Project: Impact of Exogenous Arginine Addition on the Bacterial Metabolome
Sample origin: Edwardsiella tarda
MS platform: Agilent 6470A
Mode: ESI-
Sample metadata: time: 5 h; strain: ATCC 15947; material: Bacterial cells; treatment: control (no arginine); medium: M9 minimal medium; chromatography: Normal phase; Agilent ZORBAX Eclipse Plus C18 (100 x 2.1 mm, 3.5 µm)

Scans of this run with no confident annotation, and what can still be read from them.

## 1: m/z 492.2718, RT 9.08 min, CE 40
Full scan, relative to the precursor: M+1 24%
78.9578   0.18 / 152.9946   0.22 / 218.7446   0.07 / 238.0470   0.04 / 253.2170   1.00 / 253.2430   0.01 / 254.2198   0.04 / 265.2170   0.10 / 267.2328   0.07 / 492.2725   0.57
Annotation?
Fragment formulas: 253.2170 C16H29O2-, 152.9946 C3H6O5P-, 78.9578 O3P-. Probably PE 18:1, C23H44NO8P, as [M-H]-. Confidence 0.89.

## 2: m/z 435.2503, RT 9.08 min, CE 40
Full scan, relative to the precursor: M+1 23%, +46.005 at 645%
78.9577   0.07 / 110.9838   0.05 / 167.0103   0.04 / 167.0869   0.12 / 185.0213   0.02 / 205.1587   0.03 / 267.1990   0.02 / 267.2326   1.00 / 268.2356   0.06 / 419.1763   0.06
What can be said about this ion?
Fragment formulas: 267.2326 C17H31O2-, 167.0869 C13H11-, 110.9838 CH4O4P-, 78.9577 O3P-. C21H40O7P-; most likely C21H41O7P as [M-H]-. No structure assigned. Likely class: Glycerophospholipids. Confidence 0.86.
Structure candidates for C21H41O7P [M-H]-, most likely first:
CCCCCCCC=CCCCCCCCC(=O)OCC(O)COP(=O)(O)OC (in silico), p=0.14
not listed, p=0.86

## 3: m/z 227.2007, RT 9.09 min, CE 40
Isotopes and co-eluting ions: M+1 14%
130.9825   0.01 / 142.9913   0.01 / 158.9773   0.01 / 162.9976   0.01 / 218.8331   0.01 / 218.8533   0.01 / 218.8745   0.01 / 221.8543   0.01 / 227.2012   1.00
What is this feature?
Tentative composition C14H27O2-. Possibly formed in the source.

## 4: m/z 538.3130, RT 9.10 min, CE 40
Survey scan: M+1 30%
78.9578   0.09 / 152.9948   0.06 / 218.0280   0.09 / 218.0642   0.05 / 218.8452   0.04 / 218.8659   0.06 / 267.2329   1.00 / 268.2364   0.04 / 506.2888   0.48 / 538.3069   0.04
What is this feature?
Tentative composition C25H49NO9P-. Likely class: Glycerophospholipids. Another ion of the same compound would help confirm this. Confidence 0.78.

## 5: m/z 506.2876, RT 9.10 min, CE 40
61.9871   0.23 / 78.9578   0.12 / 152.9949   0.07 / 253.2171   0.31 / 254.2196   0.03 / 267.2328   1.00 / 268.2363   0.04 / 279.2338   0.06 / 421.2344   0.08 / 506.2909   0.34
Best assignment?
Tentative composition C24H45NO8P-. Likely class: Glycerophospholipids. Confidence 0.82.

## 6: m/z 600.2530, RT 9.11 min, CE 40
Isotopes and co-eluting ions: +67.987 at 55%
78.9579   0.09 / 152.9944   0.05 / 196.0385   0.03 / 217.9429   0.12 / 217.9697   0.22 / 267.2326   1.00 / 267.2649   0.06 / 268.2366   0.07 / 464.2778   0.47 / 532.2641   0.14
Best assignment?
C26H44NNaO11P-; most likely C26H46NO11P as [M+Na-2H]-. No structure assigned. Likely class: Glycerophospholipids. Another ion of the same compound would help confirm this. Confidence 0.81.

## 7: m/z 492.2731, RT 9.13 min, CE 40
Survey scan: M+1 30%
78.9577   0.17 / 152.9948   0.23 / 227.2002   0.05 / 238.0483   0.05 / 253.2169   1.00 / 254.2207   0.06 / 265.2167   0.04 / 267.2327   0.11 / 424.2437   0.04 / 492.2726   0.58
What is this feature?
Fragment formulas: 267.2327 C17H31O2-, 265.2167 C17H29O2-, 253.2169 C16H29O2-, 227.2002 C14H27O2-, 152.9948 C3H6O5P-, 78.9577 O3P-. Probably PE 18:1, C23H44NO8P, as [M-H]-. Confidence 0.89.

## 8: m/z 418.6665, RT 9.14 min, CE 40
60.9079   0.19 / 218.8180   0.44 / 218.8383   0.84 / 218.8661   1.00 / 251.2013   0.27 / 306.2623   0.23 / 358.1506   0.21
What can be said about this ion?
Likely inorganic or metal-containing ion. Confidence 0.65.

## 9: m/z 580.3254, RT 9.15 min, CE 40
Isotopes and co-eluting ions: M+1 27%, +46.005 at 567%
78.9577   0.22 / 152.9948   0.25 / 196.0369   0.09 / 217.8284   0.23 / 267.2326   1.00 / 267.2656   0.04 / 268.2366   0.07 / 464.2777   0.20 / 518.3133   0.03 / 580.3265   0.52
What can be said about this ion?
Fragment formulas: 464.2777 C22H43NO7P-, 267.2326 C17H31O2-, 196.0369 C5H11NO5P-, 152.9948 C3H6O5P-, 78.9577 O3P-. C27H51NO10P-; most likely C27H52NO10P as [M-H]-. No structure assigned. Confidence 0.70.

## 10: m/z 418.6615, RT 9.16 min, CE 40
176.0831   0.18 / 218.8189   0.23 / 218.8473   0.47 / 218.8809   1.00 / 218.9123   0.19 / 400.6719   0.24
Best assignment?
Likely inorganic or metal-containing ion. Confidence 0.65.

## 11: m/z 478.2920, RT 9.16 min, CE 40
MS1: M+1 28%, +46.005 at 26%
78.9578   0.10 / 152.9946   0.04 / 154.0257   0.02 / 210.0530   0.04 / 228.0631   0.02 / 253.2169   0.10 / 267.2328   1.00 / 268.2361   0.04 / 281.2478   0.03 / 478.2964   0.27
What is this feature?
Fragments: 267.2328 C17H31O2-, 253.2169 C16H29O2-, 78.9578 O3P-. C23H45NO7P-; most likely C23H46NO7P as [M-H]-. No structure assigned. Likely class: Glycerophospholipids. Confidence 0.80.
Structure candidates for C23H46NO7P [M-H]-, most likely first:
CCCCCCCC=CCCCCCCCC(=O)OCC(O)COP(=O)(O)OCCNC (in silico), p=0.13
CCCCCCC1CC1CCCCCCCC(=O)OCC(O)COP(=O)(O)OCCNC (in silico), p=0.03
not listed, p=0.84

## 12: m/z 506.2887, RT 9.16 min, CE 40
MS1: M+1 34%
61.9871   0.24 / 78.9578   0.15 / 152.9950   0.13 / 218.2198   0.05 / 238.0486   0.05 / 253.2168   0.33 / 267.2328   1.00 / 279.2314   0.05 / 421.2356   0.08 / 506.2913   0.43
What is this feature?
Fragments: 267.2328 C17H31O2-, 253.2168 C16H29O2-, 78.9578 O3P-. Tentative composition C24H45NO8P-. Likely class: Glycerophospholipids. Confidence 0.82.

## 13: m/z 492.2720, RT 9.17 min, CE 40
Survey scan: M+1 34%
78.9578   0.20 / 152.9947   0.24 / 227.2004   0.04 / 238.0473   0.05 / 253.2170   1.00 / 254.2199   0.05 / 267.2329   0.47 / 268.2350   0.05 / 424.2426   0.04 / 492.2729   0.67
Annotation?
Peaks explained: 267.2329 C17H31O2-, 253.2170 C16H29O2-, 152.9947 C3H6O5P-, 78.9578 O3P-. Probably PE 18:1, C23H44NO8P, as [M-H]-. Confidence 0.89.

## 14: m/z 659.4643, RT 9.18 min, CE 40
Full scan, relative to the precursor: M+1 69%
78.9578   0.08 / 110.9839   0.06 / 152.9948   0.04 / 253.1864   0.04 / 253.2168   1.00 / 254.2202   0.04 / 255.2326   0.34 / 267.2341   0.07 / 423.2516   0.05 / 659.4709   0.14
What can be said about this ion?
Main product ions: 255.2326 C16H31O2-, 253.2168 C16H29O2-. C36H68O8P-; most likely C36H69O8P as [M-H]-. No structure assigned. Likely class: Glycerophospholipids. Confidence 0.98.
Structure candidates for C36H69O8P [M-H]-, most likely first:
CCCCC=CCCCCCCCCCC(=O)OC(COC(=O)CCCCCCCCCCCCCCC)COP(=O)(O)OC, p=0.29
not listed, p=0.71

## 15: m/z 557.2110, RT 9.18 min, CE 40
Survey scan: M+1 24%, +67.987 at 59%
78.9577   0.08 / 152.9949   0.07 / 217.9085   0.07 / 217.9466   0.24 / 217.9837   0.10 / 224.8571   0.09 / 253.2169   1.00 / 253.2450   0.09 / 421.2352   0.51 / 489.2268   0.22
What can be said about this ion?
Ranked ion formulas (unconfirmed): C26H38O11P-, score 0.18; C21H38N2O13P-, score 0.09.

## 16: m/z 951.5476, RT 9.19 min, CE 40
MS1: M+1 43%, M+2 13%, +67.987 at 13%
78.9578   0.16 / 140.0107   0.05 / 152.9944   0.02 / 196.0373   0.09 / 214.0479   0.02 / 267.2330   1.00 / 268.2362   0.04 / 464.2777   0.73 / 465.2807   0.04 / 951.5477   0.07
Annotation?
Tentative composition C44H86N2NaO14P2-. Another ion of the same compound would help confirm this. Confidence 0.88.

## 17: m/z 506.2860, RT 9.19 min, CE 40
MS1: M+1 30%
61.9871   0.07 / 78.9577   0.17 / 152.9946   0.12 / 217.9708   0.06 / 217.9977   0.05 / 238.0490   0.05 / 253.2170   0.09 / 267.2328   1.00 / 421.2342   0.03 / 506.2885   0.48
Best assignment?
Peaks explained: 267.2328 C17H31O2-, 152.9946 C3H6O5P-, 78.9577 O3P-. C24H45NO8P-; most likely C24H46NO8P as [M-H]-. No structure assigned. Likely class: Glycerophospholipids. Confidence 0.81.
Structure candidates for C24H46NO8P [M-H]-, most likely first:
CCCCCCCC=CCCCCCCCC(=O)OCC(O)COP(=O)(O)OCCNC(C)=O, p=0.30
CCCCCCCC=CCCCCCCCC(=O)NCCOP(=O)(O)OCC(O)COC(C)=O, p=0.03
not listed, p=0.67

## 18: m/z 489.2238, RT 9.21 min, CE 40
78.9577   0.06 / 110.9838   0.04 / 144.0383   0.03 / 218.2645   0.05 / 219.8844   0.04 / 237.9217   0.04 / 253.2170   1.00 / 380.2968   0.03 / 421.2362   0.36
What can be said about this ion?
C21H39NaO9P-; most likely C20H39O7P as [M-H+HCOONa]-. No structure assigned. Likely class: Glycerophospholipids. Another ion of the same compound would help confirm this. Confidence 0.86.

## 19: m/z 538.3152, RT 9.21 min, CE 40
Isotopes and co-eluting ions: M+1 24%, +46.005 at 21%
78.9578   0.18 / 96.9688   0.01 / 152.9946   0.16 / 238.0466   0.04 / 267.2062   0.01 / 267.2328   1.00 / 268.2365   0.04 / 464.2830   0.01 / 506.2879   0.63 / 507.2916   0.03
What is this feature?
Precursor loses CH4O to 506.2879. Tentative composition C25H49NO9P-. Another ion of the same compound would help confirm this. Confidence 0.74.

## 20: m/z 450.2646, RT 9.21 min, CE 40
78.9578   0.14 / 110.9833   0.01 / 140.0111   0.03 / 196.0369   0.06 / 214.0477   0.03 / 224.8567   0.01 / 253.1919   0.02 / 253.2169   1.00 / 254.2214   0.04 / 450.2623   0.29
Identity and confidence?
Peaks explained: 253.2169 C16H29O2-, 196.0369 C5H11NO5P-, 78.9578 O3P-. Tentatively the lipid LPE 16:1 (C21H42NO7P, [M-H]-). Confidence 0.64.

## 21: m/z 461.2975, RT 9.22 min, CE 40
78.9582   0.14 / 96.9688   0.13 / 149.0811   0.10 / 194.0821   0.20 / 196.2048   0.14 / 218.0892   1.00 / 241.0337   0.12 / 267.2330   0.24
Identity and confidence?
Ranked ion formulas (unconfirmed): C21H41N4O7-, score 0.10.

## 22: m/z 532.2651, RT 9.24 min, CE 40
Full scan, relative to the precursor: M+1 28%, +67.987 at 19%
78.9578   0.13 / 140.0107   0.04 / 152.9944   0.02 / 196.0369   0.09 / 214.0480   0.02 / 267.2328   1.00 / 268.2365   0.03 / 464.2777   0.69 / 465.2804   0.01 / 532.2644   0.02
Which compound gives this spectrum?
Tentative composition C25H43NO9P-. Another ion of the same compound would help confirm this. Confidence 0.82.

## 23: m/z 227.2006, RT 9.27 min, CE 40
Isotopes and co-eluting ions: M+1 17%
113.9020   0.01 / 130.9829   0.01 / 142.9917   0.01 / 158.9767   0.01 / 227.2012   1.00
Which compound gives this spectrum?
Tentative composition C14H27O2-. This scan alone may not settle the call.

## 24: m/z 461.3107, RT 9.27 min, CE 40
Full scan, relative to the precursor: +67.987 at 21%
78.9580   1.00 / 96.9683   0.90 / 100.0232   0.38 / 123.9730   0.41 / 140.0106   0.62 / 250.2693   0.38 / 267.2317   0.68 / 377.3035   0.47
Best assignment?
Tentative composition C24H45O8-. Much of the strong signal is not assigned to this ion.

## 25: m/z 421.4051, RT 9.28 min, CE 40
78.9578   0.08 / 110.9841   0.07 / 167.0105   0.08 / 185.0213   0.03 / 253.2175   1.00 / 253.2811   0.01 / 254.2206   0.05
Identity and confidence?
C28H53O2-; most likely C28H54O2 as [M-H]-. No structure assigned. Likely class: Fatty Acyls. Confidence 0.77. The spectrum may be mixed.
Structure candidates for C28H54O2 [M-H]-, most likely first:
dodecyl hexadec-11-enoate, CCCCC=CCCCCCCCCCC(=O)OCCCCCCCCCCCC, p=0.30
not listed, p=0.70

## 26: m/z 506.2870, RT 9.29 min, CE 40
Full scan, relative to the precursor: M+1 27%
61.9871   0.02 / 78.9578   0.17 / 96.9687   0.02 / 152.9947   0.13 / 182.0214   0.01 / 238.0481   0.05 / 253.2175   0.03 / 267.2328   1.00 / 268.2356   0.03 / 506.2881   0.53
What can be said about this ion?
Assigned ions: 267.2328 C17H31O2-, 238.0481 C7H13NO6P-, 152.9947 C3H6O5P-, 78.9578 O3P-. C24H45NO8P-; most likely C24H46NO8P as [M-H]-. No structure assigned. Confidence 0.82.
Structure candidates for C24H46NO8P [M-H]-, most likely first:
CCCCCCCC=CCCCCCCCC(=O)OCC(O)COP(=O)(O)OCCNC(C)=O, p=0.30
CCCCCCCC=CCCCCCCCC(=O)NCCOP(=O)(O)OCC(O)COC(C)=O, p=0.03
not listed, p=0.67

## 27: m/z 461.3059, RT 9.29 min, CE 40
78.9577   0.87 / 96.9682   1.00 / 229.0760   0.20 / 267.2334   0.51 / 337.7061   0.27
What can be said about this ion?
Ranked ion formulas (unconfirmed): C24H46O6P-, score 0.14.

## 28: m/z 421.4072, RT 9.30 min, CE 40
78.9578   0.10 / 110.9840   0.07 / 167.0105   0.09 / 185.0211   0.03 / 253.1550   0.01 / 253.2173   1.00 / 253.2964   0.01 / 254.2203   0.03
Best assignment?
C28H53O2-; most likely C28H54O2 as [M-H]-. No structure assigned. Likely class: Fatty Acyls. This scan alone may not settle the call. Confidence 0.72. The spectrum may be mixed.
Structure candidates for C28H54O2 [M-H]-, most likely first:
dodecyl hexadec-11-enoate, CCCCC=CCCCCCCCCCC(=O)OCCCCCCCCCCCC, p=0.26
not listed, p=0.74

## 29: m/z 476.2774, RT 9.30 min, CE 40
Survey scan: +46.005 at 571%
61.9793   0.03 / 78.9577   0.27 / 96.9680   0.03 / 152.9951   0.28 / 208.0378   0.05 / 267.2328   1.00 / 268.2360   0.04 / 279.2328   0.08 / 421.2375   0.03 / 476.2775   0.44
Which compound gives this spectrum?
Tentative composition C23H43NO7P-. Another ion of the same compound would help confirm this. Confidence 0.90.

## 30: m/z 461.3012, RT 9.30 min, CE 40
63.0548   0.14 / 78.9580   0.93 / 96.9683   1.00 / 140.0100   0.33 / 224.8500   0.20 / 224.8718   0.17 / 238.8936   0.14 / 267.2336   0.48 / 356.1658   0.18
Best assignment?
Ranked ion formulas (unconfirmed): C24H46O6P-, score 0.33.

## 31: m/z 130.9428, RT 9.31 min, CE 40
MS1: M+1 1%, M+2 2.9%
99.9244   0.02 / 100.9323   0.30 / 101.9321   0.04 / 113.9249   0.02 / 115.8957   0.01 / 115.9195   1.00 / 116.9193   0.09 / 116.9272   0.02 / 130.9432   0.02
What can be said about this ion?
Likely inorganic or metal-containing ion. Confidence 0.80.

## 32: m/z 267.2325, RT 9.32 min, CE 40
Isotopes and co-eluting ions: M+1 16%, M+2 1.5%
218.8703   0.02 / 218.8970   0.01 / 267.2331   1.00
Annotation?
Composition C17H31O2-; not identified further. This scan alone may not settle the call.

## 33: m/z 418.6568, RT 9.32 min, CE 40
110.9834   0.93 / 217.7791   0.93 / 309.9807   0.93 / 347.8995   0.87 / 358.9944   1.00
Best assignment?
Likely inorganic or metal-containing ion. Confidence 0.65.

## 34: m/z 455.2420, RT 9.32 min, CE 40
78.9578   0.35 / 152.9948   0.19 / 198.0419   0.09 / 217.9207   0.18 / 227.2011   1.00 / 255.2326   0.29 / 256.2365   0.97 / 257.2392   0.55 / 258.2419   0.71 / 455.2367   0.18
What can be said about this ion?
Assigned ions: 255.2326 C16H31O2-, 227.2011 C14H27O2-, 78.9578 O3P-. Tentative composition C20H40O9P-. Likely class: Glycerophospholipids. Confidence 0.83. The spectrum may be mixed.
